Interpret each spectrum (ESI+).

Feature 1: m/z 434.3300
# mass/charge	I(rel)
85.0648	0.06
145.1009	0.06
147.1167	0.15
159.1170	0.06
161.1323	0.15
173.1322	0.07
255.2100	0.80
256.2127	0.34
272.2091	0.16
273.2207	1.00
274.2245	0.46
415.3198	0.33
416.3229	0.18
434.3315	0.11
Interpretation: By mass alone: 173.1322 C13H17+, 161.1323 C12H17+, 159.1170 C12H15+, 147.1167 C11H15+, 145.1009 C11H13+, 85.0648 C5H9O+. tR 6.5 min.

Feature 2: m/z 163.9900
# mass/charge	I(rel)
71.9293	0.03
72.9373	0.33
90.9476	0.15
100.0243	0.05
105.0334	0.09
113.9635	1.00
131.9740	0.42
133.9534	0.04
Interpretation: Likely inorganic or metal-containing ion. (p = 0.80). tR 6.5 min.

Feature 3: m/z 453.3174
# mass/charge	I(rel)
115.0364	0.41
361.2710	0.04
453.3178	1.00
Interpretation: Likely formula C24H46O6 ([M+Na]+, ion C24H46NaO6+). (p = 0.99). tR 6.6 min.
Peak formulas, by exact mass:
- m/z 115.0364 C3H8NaO3+
- m/z 361.2710 C21H38NaO3+ (C3H8O3 lost)
- m/z 453.3178 C24H46NaO6+ (precursor)

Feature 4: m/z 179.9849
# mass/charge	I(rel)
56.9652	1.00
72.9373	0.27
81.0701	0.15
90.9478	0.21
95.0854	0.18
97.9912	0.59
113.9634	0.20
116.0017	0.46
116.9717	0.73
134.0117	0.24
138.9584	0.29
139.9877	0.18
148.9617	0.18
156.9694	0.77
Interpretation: Likely inorganic or metal-containing ion. (p = 0.80). tR 6.6 min.

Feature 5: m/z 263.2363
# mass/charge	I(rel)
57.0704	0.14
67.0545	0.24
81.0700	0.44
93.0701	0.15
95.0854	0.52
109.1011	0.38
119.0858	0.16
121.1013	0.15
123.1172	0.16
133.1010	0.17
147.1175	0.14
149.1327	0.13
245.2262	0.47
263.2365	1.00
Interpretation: The ion is C18H31O+. Class: Fatty Acyls. (p = 1.00). tR 6.6 min.
Peak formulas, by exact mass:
- m/z 57.0704 C4H9+
- m/z 67.0545 C5H7+
- m/z 81.0700 C6H9+
- m/z 93.0701 C7H9+
- m/z 95.0854 C7H11+
- m/z 109.1011 C8H13+
- m/z 119.0858 C9H11+
- m/z 121.1013 C9H13+
- m/z 123.1172 C9H15+
- m/z 133.1010 C10H13+
- m/z 147.1175 C11H15+
- m/z 149.1327 C11H17+
- m/z 245.2262 C18H29+ (H2O lost)
- m/z 263.2365 C18H31O+ (precursor)

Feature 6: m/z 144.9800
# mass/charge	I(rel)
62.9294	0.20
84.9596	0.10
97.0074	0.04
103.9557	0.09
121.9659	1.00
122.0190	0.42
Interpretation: Likely inorganic or metal-containing ion. (p = 0.80). tR 6.6 min.

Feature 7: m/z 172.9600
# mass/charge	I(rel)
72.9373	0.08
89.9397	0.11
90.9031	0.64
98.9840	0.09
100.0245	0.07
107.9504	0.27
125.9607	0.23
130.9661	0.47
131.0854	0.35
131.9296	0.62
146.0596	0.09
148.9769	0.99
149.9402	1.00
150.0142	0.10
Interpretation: Likely inorganic or metal-containing ion. (p = 0.80). tR 6.6 min.

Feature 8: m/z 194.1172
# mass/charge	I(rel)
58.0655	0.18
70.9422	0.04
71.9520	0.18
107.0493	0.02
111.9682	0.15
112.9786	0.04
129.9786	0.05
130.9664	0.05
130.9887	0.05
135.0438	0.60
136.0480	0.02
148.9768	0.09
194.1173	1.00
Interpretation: Likely formula C11H16NO2 ([M]+, ion C11H16NO2+). (p = 0.80). tR 6.6 min.
Peak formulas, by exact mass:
- m/z 58.0655 C3H8N+
- m/z 135.0438 C8H7O2+ (C3H9N lost)
- m/z 194.1173 C11H16NO2+ (precursor)
Ranked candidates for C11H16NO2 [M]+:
- (4-carboxyphenyl)methyl-trimethylazanium, C[N+](C)(C)Cc1ccc(C(=O)O)cc1: 48%
- (3-carboxyphenyl)methyl-trimethylazanium, C[N+](C)(C)Cc1cccc(C(=O)O)c1: 3%
- not listed: 49%

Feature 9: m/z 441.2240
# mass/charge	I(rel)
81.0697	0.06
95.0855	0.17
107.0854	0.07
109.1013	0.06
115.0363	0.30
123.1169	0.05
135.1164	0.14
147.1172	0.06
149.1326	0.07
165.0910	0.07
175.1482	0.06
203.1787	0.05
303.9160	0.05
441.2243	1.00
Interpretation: Likely formula C24H34O6 ([M+Na]+, ion C24H34NaO6+). (p = 0.71). tR 6.7 min.
Peak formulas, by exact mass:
- m/z 81.0697 C6H9+
- m/z 95.0855 C7H11+
- m/z 107.0854 C8H11+
- m/z 109.1013 C8H13+
- m/z 115.0363 C3H8NaO3+
- m/z 123.1169 C9H15+
- m/z 135.1164 C10H15+
- m/z 147.1172 C11H15+
- m/z 149.1326 C11H17+
- m/z 165.0910 C10H13O2+
- m/z 175.1482 C13H19+
- m/z 203.1787 C15H23+
- m/z 441.2243 C24H34NaO6+ (precursor)

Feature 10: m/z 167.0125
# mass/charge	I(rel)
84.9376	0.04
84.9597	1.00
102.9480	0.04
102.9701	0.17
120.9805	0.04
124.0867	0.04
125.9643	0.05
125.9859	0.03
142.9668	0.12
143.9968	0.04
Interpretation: Likely inorganic or metal-containing ion. (p = 0.80). tR 6.7 min.

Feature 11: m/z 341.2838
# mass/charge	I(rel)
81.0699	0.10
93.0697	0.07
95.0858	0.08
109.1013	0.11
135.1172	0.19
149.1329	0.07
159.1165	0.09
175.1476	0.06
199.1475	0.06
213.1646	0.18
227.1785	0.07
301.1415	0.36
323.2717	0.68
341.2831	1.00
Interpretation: The ion is C24H37O+. tR 6.7 min.

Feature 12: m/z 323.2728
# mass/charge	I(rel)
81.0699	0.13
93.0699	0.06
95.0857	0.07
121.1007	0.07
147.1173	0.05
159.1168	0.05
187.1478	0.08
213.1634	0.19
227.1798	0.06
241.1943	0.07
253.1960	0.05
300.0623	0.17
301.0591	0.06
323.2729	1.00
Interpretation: Best ion formula, uncertain: C24H35+. This scan alone may not settle the call. (p = 0.87). tR 6.7 min.
Peak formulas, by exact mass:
- m/z 81.0699 C6H9+
- m/z 93.0699 C7H9+
- m/z 95.0857 C7H11+
- m/z 121.1007 C9H13+
- m/z 147.1173 C11H15+
- m/z 159.1168 C12H15+
- m/z 187.1478 C14H19+
- m/z 213.1634 C16H21+
- m/z 227.1798 C17H23+ (C7H12 lost)
- m/z 241.1943 C18H25+ (C6H10 lost)
- m/z 323.2729 C24H35+ (precursor)

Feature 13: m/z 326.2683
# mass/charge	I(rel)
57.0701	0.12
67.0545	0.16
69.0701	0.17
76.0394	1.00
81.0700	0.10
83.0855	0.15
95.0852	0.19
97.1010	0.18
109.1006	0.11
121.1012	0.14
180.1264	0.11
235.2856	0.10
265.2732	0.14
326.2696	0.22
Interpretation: Probably FA 17:1 amide of glycine, C19H35NO3, as [M+H]+. (p = 0.73). tR 6.8 min.
Peak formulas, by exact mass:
- m/z 57.0701 C4H9+
- m/z 67.0545 C5H7+
- m/z 69.0701 C5H9+
- m/z 76.0394 C2H6NO2+
- m/z 81.0700 C6H9+
- m/z 83.0855 C6H11+
- m/z 95.0852 C7H11+
- m/z 97.1010 C7H13+
- m/z 109.1006 C8H13+
- m/z 121.1012 C9H13+
- m/z 326.2696 C19H36NO3+ (precursor)

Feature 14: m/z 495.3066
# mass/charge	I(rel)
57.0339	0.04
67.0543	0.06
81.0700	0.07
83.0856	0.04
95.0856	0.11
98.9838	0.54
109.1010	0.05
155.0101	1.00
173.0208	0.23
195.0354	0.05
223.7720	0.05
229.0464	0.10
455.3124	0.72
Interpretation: Tentatively the lipid LPG O-18:2 (C24H47O8P, [M+H]+). (p = 0.53). tR 6.8 min.
Peak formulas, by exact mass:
- m/z 67.0543 C5H7+
- m/z 81.0700 C6H9+
- m/z 95.0856 C7H11+
- m/z 98.9838 H4O4P+
- m/z 109.1010 C8H13+
- m/z 155.0101 C3H8O5P+
- m/z 173.0208 C3H10O6P+
- m/z 229.0464 C6H14O7P+

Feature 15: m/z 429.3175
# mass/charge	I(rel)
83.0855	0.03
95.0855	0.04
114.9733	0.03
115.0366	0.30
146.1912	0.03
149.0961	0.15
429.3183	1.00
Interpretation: Likely formula C22H46O6 ([M+Na]+, ion C22H46NaO6+). (p = 0.72). tR 6.9 min.
Peak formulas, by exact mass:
- m/z 83.0855 C6H11+
- m/z 95.0855 C7H11+
- m/z 115.0366 C3H8NaO3+
- m/z 149.0961 C10H13O+
- m/z 429.3183 C22H46NaO6+ (precursor)

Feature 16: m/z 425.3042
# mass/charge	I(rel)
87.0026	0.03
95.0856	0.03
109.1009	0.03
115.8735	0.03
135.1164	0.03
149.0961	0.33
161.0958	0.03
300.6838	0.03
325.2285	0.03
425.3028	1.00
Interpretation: Likely formula C28H40O3 ([M+H]+, ion C28H41O3+). (p = 0.81). tR 6.9 min.
Peak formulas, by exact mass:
- m/z 95.0856 C7H11+
- m/z 109.1009 C8H13+
- m/z 135.1164 C10H15+
- m/z 149.0961 C10H13O+
- m/z 161.0958 C11H13O+
- m/z 425.3028 C28H41O3+ (precursor)
Ranked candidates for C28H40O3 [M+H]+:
- CC1=C2CCC3(C)C(C(=O)C=C4C5CC(C)(C(=O)O)CCC5(C)CCC43C)C2(C)CC1: 6%
- CC(C)=CCCC(=CCCC(C)=CCCC(C)=CCc1cc(C)cc(C)c1O)C(=O)O: 3%
- CC1(C(=O)O)CCC2(C)CCC3(C)C(=CCC4C5(C)CCC(=O)C=C5CCC43C)C2C1: 3%
- not listed: 88%

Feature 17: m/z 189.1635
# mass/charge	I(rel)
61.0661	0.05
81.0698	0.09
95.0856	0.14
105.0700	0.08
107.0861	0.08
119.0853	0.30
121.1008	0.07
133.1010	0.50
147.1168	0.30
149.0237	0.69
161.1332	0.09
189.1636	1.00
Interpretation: The ion is C14H21+. (p = 1.00). tR 6.9 min.
Peak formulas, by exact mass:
- m/z 81.0698 C6H9+
- m/z 95.0856 C7H11+ (C7H10 lost)
- m/z 105.0700 C8H9+ (C6H12 lost)
- m/z 107.0861 C8H11+ (C6H10 lost)
- m/z 119.0853 C9H11+ (C5H10 lost)
- m/z 121.1008 C9H13+ (C5H8 lost)
- m/z 133.1010 C10H13+ (C4H8 lost)
- m/z 147.1168 C11H15+ (C3H6 lost)
- m/z 161.1332 C12H17+ (C2H4 lost)
- m/z 189.1636 C14H21+ (precursor)
Ranked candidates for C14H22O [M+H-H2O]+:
- C=C(C)C1CCC2(C)CCC(O)C=C2C1: 9%
- CC1(O)CCC2C=CCC3C(C21)C3(C)C (in silico): 3%
- CC1=CC2(C=CC(C)O2)C(C(C)C)CC1: 3%
- not listed: 85%

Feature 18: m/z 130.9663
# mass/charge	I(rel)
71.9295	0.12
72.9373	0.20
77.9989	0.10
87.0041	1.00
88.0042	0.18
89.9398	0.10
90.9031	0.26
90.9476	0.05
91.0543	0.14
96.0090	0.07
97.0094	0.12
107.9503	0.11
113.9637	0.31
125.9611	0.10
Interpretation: Likely inorganic or metal-containing ion. (p = 0.80). tR 6.9 min.

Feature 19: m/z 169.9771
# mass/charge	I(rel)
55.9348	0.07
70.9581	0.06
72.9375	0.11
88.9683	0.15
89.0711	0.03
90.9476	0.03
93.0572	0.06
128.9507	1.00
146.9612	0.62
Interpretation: Likely inorganic or metal-containing ion. (p = 0.80). tR 6.9 min.

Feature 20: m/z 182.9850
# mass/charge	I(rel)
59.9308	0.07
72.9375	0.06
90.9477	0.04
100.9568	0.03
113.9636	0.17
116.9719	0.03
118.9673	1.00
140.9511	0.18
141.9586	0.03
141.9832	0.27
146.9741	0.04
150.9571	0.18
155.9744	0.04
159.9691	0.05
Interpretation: Likely inorganic or metal-containing ion. (p = 0.80). tR 6.9 min.

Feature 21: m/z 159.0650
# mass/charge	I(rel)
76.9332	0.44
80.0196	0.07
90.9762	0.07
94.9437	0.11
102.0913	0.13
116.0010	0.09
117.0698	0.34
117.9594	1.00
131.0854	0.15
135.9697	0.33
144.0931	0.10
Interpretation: Likely inorganic or metal-containing ion. This scan alone may not settle the call. (p = 0.78). tR 7.0 min.

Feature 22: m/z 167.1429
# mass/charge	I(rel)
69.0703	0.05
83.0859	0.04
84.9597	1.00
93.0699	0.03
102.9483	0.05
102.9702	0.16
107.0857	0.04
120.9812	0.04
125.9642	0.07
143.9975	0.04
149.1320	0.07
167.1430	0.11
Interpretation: The ion is C11H19O+. Some main peaks are unassigned, so the spectrum may be mixed. tR 7.0 min.

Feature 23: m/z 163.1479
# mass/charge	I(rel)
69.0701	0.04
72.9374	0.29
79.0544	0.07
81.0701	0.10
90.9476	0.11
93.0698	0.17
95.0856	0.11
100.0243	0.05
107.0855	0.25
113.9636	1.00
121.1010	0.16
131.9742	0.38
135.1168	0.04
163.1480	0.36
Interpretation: The ion is C12H19+. This scan alone may not settle the call. Some main peaks are unassigned, so the spectrum may be mixed. tR 7.0 min.

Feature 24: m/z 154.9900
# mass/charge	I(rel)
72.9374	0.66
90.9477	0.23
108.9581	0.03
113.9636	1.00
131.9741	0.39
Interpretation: Likely inorganic or metal-containing ion. (p = 0.80). tR 7.0 min.

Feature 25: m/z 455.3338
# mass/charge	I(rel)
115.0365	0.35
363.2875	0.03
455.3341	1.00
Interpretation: Likely formula C24H48O6 ([M+Na]+, ion C24H48NaO6+). (p = 1.00). tR 7.0 min.
Peak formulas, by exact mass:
- m/z 115.0365 C3H8NaO3+
- m/z 363.2875 C21H40NaO3+ (C3H8O3 lost)
- m/z 455.3341 C24H48NaO6+ (precursor)

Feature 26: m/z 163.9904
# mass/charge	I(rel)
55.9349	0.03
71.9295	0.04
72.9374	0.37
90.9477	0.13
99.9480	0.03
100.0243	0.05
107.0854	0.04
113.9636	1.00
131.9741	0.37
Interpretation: Likely inorganic or metal-containing ion. (p = 0.80). tR 7.0 min.

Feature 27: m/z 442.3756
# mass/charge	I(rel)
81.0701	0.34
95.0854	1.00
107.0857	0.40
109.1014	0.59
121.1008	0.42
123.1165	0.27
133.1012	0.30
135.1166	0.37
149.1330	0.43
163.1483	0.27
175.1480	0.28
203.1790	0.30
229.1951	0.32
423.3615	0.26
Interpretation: The ion is C30H49O2+. What was isolated is the M+1 isotope of that ion. (p = 0.91). tR 7.1 min.

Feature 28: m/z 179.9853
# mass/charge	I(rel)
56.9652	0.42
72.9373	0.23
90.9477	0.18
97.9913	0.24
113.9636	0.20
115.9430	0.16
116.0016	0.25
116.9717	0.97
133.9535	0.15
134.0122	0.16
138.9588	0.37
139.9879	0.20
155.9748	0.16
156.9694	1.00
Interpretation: Probably not a sample metabolite as such: iron adduct ion, FeC5H6N3O+. (p = 0.94). tR 7.1 min.

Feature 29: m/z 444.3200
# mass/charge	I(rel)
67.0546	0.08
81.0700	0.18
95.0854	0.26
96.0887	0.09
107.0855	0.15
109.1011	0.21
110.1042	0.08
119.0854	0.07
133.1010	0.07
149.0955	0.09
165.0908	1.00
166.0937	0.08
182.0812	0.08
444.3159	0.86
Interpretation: By mass alone: 133.1010 C10H13+, 119.0854 C9H11+, 109.1011 C8H13+, 107.0855 C8H11+, 95.0854 C7H11+, 81.0700 C6H9+, 67.0546 C5H7+. tR 7.1 min.

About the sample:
Sample origin: Mus musculus
Mass spectrometer: Q Exactive
Study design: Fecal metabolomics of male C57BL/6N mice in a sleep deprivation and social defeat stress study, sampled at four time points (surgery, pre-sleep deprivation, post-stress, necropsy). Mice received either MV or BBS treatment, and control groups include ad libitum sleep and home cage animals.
Run details: strain: C57BL/6N; latitude and longitude as deposited: 42.06 N, 87.67 W; extract: methanol-water (1:1); time: necropsy; method: C18 reverse phase, positive mode, Q Exactive; treatment: BBS (control); material: stool; sleep: ad libitum
Title: ONR Primary - Stool
Keywords: sleep, GNPS, ONR, Stool, Metabolomics
